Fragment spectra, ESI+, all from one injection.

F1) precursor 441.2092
109.100 [336]
121.065 [242] [C8H9O+]
121.102 [276] [C9H13+]
123.042 [679] [C5H8NaO2+]
123.080 [353] [C8H11O+]
137.100 [286]
165.053 [327] [C7H10NaO3+]
165.091 [999]
177.090 [477]
179.107 [386]
181.085 [519]
183.063 [331] [C7H12NaO4+]
193.085 [530]
197.078 [485] [C8H14NaO4+]
209.078 [548] [C9H14NaO4+]
235.134 [271]
237.112 [685]
251.128 [322]
255.121 [261]
267.120 [289] [C12H20NaO5+ loss of C8H14O4]
325.158 [248]
439.230 [301]
Assignment: Likely formula C20H34O9 ([M+Na]+, ion C20H34NaO9+). This scan alone may not settle the call. Retention 8.1 min.

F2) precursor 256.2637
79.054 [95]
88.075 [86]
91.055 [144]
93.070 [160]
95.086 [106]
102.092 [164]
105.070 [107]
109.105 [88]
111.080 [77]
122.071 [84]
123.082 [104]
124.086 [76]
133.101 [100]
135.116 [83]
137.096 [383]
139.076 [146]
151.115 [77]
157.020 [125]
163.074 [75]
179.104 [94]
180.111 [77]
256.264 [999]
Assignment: Ion formula C16H34NO+; adduct and structure open. This scan alone may not settle the call. Retention 8.2 min.

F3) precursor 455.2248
113.062 [339] [C6H9O2+]
123.041 [999] [C5H8NaO2+]
123.080 [655] [C8H11O+]
125.060 [323]
137.057 [521] [C6H10NaO2+]
137.096 [409]
139.075 [301] [C8H11O2+]
163.074 [429]
181.084 [321] [C8H14NaO3+]
193.084 [598] [C9H14NaO3+]
195.097 [518]
197.082 [380] [C10H13O4+]
207.100 [442]
209.077 [882]
223.096 [360]
237.111 [313]
251.126 [353]
255.119 [360] [C11H20NaO5+]
267.122 [318]
295.158 [337] [C16H23O5+ loss of C5H13NaO4]
453.243 [318]
455.224 [369] [C21H36NaO9+ precursor]
Assignment: Likely formula C21H36O9 ([M+Na]+, ion C21H36NaO9+). Retention 8.2 min.

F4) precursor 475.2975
97.066 [52] [C6H9O+]
99.043 [44]
109.064 [53] [C7H9O+]
123.042 [68]
123.081 [62] [C8H11O+]
137.057 [56]
137.096 [42] [C9H13O+]
181.085 [111]
197.081 [103]
249.111 [48]
251.048 [999]
252.050 [129]
267.122 [53]
271.118 [42]
307.110 [756] [C16H20O4P+ loss of C12H24]
308.115 [185]
363.172 [640] [C20H28O4P+ loss of C8H16]
364.176 [113]
419.238 [55] [C24H36O4P+ loss of C4H8]
472.365 [55]
473.326 [75]
473.375 [53]
Assignment: Likely formula C28H43O4P ([M+H]+, ion C28H44O4P+). Retention 8.4 min.
Structure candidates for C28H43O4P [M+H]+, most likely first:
  bis(2,4-ditert-butylphenyl) hydrogen phosphate, CC(C)(C)c1ccc(OP(=O)(O)Oc2ccc(C(C)(C)C)cc2C(C)(C)C)c(C(C)(C)C)c1: 44%
  bis(2,6-ditert-butylphenyl) hydrogen phosphate, CC(C)(C)c1cccc(C(C)(C)C)c1OP(=O)(O)Oc1c(C(C)(C)C)cccc1C(C)(C)C: 7%
  bis(4-tert-butylphenyl) 2-ethylhexyl phosphate, CCCCC(CC)COP(=O)(Oc1ccc(C(C)(C)C)cc1)Oc1ccc(C(C)(C)C)cc1: 4%
  CC(C)(C)CC(C)(C)c1ccc(OP(=O)(O)Oc2ccc(C(C)(C)CC(C)(C)C)cc2)cc1: 3%
  none of these: 42%

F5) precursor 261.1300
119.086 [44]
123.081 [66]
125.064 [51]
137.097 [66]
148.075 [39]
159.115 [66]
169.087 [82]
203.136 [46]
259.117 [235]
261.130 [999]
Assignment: Ion formula C19H17O+; adduct and structure open. This scan alone may not settle the call. Retention 8.6 min.

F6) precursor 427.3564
97.065 [160] [C6H9O+]
109.102 [208] [C8H13+]
119.087 [195] [C9H11+]
121.101 [132] [C9H13+]
123.041 [245]
133.101 [211] [C10H13+]
147.119 [188] [C11H15+]
149.096 [232] [C10H13O+]
159.116 [164] [C12H15+]
161.132 [142] [C12H17+]
163.112 [164] [C11H15O+]
163.147 [135]
165.091 [999] [C10H13O2+]
166.097 [131]
177.090 [275] [C11H13O2+]
189.165 [174] [C14H21+]
191.106 [141] [C12H15O2+]
201.163 [218] [C15H21+]
205.121 [210]
209.081 [174]
215.179 [201] [C16H23+]
237.108 [187]
Assignment: Ion formula probably C29H47O2+. Retention 8.7 min.

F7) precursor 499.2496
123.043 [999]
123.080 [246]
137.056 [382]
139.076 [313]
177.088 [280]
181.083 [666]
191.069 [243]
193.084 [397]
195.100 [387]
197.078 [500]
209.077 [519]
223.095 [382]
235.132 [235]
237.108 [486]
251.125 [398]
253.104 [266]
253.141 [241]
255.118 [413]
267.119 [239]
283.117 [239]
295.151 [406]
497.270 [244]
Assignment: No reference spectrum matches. Formula: undetermined. Retention 8.8 min.

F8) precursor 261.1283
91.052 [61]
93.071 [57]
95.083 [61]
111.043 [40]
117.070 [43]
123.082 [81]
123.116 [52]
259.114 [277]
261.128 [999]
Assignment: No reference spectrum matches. Ranked ion formulas (unconfirmed): C11H21N2O3S+ (score 0.40, explains 89%). Low-mass fragments fit 93.071 C7H9+. Retention 9.1 min.

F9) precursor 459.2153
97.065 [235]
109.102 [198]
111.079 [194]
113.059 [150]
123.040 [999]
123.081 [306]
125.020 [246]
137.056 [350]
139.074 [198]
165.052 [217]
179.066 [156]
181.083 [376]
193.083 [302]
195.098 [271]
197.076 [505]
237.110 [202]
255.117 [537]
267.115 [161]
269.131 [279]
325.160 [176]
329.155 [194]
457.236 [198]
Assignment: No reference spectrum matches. Formula: undetermined. Low-mass fragments fit 109.102 C8H13+. Retention 9.5 min.

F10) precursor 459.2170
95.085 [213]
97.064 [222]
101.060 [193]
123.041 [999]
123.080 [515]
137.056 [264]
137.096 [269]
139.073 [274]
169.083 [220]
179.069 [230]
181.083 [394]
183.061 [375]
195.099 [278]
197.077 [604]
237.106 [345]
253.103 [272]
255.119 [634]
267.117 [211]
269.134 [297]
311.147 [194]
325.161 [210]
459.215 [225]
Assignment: Probably not a sample metabolite as such: magnesium adduct ion, MgC16H38N3O8Cl+. Retention 10.0 min.

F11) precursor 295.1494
95.084 [102]
109.065 [134] [C7H9O+ loss of C7H15NaO4]
109.101 [171] [C8H13+ loss of C6H11NaO5]
111.044 [96] [C6H7O2+ loss of C8H17NaO3]
121.101 [117] [C9H13+ loss of C5H11NaO5]
123.040 [108]
123.080 [303]
125.095 [97]
133.102 [92] [C10H13+ loss of C4H11NaO5]
135.080 [96]
137.095 [183]
139.076 [110] [C8H11O2+ loss of C6H13NaO3]
147.116 [92]
179.067 [892] [C8H12NaO3+ loss of C6H12O2]
195.098 [113] [C9H16NaO3+ loss of C5H8O2]
221.117 [136]
235.092 [190]
235.128 [105]
237.109 [999] [C11H18NaO4+ loss of C3H6O]
238.112 [145]
293.172 [118]
295.149 [469] [C14H24NaO5+ precursor]
Assignment: Ion formula probably C14H24NaO5+. This scan alone may not settle the call. Retention 10.0 min.

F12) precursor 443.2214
97.065 [267]
99.044 [238] [C5H7O2+]
121.062 [319] [C6H10NaO+]
123.040 [999] [C5H8NaO2+]
123.080 [488]
137.056 [329] [C6H10NaO2+]
137.095 [242] [C7H14NaO+]
165.090 [238]
177.089 [304] [C9H14NaO2+]
179.065 [308]
181.082 [512] [C8H14NaO3+]
183.062 [496] [C7H12NaO4+]
193.082 [266] [C9H14NaO3+]
195.099 [324] [C9H16NaO3+]
197.077 [240]
209.076 [276]
235.128 [375]
237.108 [779] [C11H18NaO4+]
251.124 [295] [C12H20NaO4+ loss of C8H16O5]
255.120 [425] [C11H20NaO5+ loss of C9H16O4]
295.151 [257] [C14H24NaO5+ loss of C6H12O4]
443.218 [262]
Assignment: Likely formula C20H36O9 ([M+Na]+, ion C20H36NaO9+). Retention 10.2 min.

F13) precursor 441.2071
97.064 [257]
109.102 [293] [C8H13+]
121.064 [317]
123.041 [999] [C5H8NaO2+]
123.080 [475]
123.116 [273]
137.058 [329] [C6H10NaO2+]
139.074 [315] [C6H12NaO2+]
179.067 [328] [C8H12NaO3+]
179.105 [340] [C9H16NaO2+]
181.082 [475] [C8H14NaO3+]
183.061 [348]
193.083 [383] [C9H14NaO3+]
197.077 [442] [C8H14NaO4+]
209.077 [579]
223.093 [285] [C10H16NaO4+]
235.130 [314] [C12H20NaO3+]
237.108 [505]
251.124 [337] [C12H20NaO4+ loss of C8H14O5]
255.117 [418]
267.122 [257]
439.228 [295]
Assignment: Ion formula probably C20H34NaO9+. This scan alone may not settle the call. Retention 10.2 min.

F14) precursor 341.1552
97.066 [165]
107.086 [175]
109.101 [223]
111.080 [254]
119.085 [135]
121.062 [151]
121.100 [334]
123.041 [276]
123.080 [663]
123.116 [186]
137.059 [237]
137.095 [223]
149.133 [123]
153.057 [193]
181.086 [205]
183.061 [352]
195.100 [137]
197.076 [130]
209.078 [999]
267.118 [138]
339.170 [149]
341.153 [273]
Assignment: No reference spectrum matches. Formula: undetermined. Precursor loses C6H10O4 to 195.100. Retention 10.3 min.

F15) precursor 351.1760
95.086 [129] [C7H11+]
97.064 [198]
109.064 [130]
109.100 [182]
123.041 [187] [C5H8NaO2+]
123.079 [310]
137.095 [172]
163.073 [174] [C8H12NaO2+ loss of C9H16O4]
165.052 [136] [C7H10NaO3+ loss of C10H18O3]
179.066 [224]
181.081 [243]
209.077 [148] [C9H14NaO4+ loss of C8H14O2]
223.092 [210]
235.093 [310] [C11H16NaO4+ loss of C6H12O2]
235.130 [137] [C12H20NaO3+ loss of C5H8O3]
237.109 [154] [C11H18NaO4+ loss of C6H10O2]
291.118 [190]
291.156 [217] [C15H24NaO4+ loss of C2H4O2]
293.135 [468] [C14H22NaO5+ loss of C3H6O]
295.151 [135] [C14H24NaO5+ loss of C3H4O]
349.183 [999]
351.181 [336] [C17H28NaO6+ precursor]
Assignment: Ion formula probably C17H28NaO6+. This scan alone may not settle the call. Retention 10.4 min.

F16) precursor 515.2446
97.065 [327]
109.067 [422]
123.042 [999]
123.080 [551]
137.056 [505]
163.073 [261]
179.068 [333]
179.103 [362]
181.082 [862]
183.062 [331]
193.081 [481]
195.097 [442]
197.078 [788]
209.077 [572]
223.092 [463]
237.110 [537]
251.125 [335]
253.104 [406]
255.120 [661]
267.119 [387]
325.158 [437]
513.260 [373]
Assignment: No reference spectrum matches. Formula: undetermined. Retention 10.4 min.

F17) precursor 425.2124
97.065 [212] [C6H9O+]
109.101 [297]
123.042 [593] [C5H8NaO2+]
123.081 [432] [C8H11O+]
124.086 [427]
137.057 [411] [C6H10NaO2+]
163.113 [396] [C11H15O+]
165.090 [999]
175.112 [207]
177.089 [316] [C9H14NaO2+]
179.067 [343] [C8H12NaO3+]
181.084 [243] [C8H14NaO3+]
191.106 [226]
195.099 [246] [C9H16NaO3+]
209.079 [296] [C9H14NaO4+]
219.138 [253]
223.094 [330] [C10H16NaO4+]
235.130 [258] [C12H20NaO3+ loss of C8H14O5]
237.109 [485] [C11H18NaO4+ loss of C9H16O4]
293.134 [234] [C14H22NaO5+ loss of C6H12O3]
295.148 [398]
423.231 [293]
Assignment: Likely formula C20H34O8 ([M+Na]+, ion C20H34NaO8+). This scan alone may not settle the call. Retention 10.5 min.

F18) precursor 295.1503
95.086 [185] [C7H11+]
107.085 [236]
109.066 [119] [C7H9O+ loss of C7H15NaO4]
109.100 [156]
119.086 [138] [C9H11+ loss of C5H13NaO5]
121.102 [225] [C9H13+ loss of C5H11NaO5]
123.041 [128] [C5H8NaO2+ loss of C9H16O3]
123.080 [543]
123.116 [122]
131.085 [128]
135.117 [120] [C10H15+ loss of C4H9NaO5]
137.096 [227]
149.098 [119] [C10H13O+ loss of C4H11NaO4]
173.132 [227]
175.112 [121]
179.068 [843] [C8H12NaO3+ loss of C6H12O2]
195.098 [168] [C9H16NaO3+ loss of C5H8O2]
235.094 [167] [C11H16NaO4+ loss of C3H8O]
235.132 [145] [C12H20NaO3+ loss of C2H4O2]
237.110 [999] [C11H18NaO4+ loss of C3H6O]
293.135 [179]
295.148 [396]
Assignment: Ion formula probably C14H24NaO5+. This scan alone may not settle the call. Retention 10.6 min.

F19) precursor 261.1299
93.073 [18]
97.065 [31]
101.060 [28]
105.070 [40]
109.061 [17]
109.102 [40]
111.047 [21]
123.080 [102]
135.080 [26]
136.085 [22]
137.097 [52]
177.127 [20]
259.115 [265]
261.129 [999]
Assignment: Ion formula probably C19H17O+. This scan alone may not settle the call. Retention 10.6 min.

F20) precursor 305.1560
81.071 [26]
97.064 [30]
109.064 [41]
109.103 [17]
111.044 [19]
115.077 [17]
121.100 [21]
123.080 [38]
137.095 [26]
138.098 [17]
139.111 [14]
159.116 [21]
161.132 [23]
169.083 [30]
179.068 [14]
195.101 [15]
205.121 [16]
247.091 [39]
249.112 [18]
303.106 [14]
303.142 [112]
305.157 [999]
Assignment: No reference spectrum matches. Formula: undetermined. Low-mass fragments fit 109.103 C8H13+, 81.071 C6H9+. Retention 10.6 min.

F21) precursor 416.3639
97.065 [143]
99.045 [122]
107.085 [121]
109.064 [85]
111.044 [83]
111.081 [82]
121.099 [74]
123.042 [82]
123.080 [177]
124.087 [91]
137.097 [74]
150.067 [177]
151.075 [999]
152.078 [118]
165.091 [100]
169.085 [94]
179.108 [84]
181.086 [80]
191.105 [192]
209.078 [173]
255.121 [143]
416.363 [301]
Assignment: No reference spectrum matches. Ranked ion formulas (unconfirmed): C26H46N3O+ (score 0.16, explains 77%). Retention 10.7 min.

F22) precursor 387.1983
97.066 [268] [C6H9O+]
107.086 [178] [C8H11+]
109.065 [299] [C7H9O+]
109.104 [189]
113.060 [116] [C6H9O2+]
123.042 [351] [C5H8NaO2+]
123.081 [575] [C8H11O+]
123.117 [125] [C9H15+]
137.058 [153] [C6H10NaO2+]
138.066 [158]
139.073 [123] [C6H12NaO2+]
179.068 [121] [C8H12NaO3+]
179.105 [155] [C9H16NaO2+]
181.087 [148] [C10H13O3+]
183.062 [500] [C7H12NaO4+]
195.098 [182] [C9H16NaO3+ loss of C8H16O5]
197.078 [142] [C8H14NaO4+ loss of C9H18O4]
223.092 [122]
237.110 [119] [C11H18NaO4+ loss of C6H14O4]
255.120 [999] [C11H20NaO5+ loss of C6H12O3]
385.284 [200]
387.197 [374] [C17H32NaO8+ precursor]
Assignment: Ion formula probably C17H32NaO8+. Another ion of the same compound would help confirm this. Retention 10.7 min.

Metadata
Sample origin: Homo sapiens
MS platform: maXis
Study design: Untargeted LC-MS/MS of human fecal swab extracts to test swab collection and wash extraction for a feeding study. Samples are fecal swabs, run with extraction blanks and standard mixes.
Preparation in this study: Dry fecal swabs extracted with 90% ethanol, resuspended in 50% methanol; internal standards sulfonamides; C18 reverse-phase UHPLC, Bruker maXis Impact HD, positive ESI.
Sample: material: feces (swab extract); extract: 90% ethanol, resuspended in 50% methanol; method: C18 RP-UHPLC, positive ESI, Bruker maXis Impact HD
Project: feeding study
